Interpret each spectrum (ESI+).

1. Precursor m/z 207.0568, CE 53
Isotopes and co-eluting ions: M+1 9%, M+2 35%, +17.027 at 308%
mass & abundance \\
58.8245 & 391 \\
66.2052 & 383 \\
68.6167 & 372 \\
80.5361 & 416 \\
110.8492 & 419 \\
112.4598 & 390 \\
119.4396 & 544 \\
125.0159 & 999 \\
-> Tentative composition C12H12ClO+. Another ion of the same compound would help confirm this. Some main peaks are unassigned, so the spectrum may be mixed. RT 30.1 min.

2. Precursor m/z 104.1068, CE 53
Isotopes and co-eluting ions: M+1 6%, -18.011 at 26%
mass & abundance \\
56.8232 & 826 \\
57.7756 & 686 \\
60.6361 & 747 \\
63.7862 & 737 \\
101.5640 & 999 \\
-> The ion is C5H14NO+. This scan alone may not settle the call. Some main peaks are unassigned, so the spectrum may be mixed. RT 30.1 min.

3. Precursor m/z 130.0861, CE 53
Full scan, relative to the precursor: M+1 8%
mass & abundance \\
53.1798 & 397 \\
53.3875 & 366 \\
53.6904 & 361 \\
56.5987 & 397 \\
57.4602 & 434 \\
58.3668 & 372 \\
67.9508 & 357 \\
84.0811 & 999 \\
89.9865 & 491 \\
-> Ion C6H12NO2+, likely [M+H]+ of C6H11NO2; structure open. Some main peaks are unassigned, so the spectrum may be mixed. RT 30.1 min.

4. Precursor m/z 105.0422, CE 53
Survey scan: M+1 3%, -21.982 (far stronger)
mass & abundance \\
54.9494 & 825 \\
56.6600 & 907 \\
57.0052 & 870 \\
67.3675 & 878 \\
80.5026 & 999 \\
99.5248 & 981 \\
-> Tentative composition C4H6N2Na+. Another ion of the same compound would help confirm this. Some main peaks are unassigned, so the spectrum may be mixed. RT 30.1 min.

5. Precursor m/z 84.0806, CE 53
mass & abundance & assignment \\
54.0047 & 314 &  \\
56.0499 & 999 & C3H6N+ \\
77.9829 & 348 &  \\
84.0811 & 736 & precursor \\
-> Ion C5H10N+, likely [M+H]+ of C5H9N; structure open. The spectrum may be mixed. RT 30.2 min.
Chance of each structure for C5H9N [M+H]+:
  Pentanenitrile, CCCCC#N 0.17
  2-Methylbutyronitrile, CCC(C)C#N 0.06
  1-methyl-1-azaspiro[2.2]pentane, CN1CC12CC2 0.05
  not listed 0.72

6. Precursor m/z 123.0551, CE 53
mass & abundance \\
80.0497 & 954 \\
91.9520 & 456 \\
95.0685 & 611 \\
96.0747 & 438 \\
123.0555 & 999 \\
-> [M+H]+ of C6H6N2O; a weak lead is Nicotinamide, NC(=O)c1cccnc1 or something close to it. The spectrum may be mixed. RT 30.2 min.

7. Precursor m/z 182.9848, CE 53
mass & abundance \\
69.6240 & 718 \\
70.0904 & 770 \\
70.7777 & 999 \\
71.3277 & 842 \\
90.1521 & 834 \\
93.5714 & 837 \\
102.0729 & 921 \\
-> Likely inorganic or metal-containing ion. This scan alone may not settle the call. RT 30.2 min.

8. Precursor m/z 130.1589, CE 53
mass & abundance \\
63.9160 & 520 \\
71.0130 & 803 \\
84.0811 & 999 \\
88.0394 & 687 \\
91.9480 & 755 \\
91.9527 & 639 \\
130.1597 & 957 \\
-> Tentative composition C8H20N+. This scan alone may not settle the call. Some main peaks are unassigned, so the spectrum may be mixed. The spectrum may be mixed. RT 30.2 min.

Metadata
Sample origin: Rattus norvegicus
Instrument: Thermo Q Exactive Orbitrap
Material: serum
Health: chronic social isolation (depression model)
Treatment: fluoxetine
Time: 3 weeks treatment
Dose: 15 mg/kg/day
Run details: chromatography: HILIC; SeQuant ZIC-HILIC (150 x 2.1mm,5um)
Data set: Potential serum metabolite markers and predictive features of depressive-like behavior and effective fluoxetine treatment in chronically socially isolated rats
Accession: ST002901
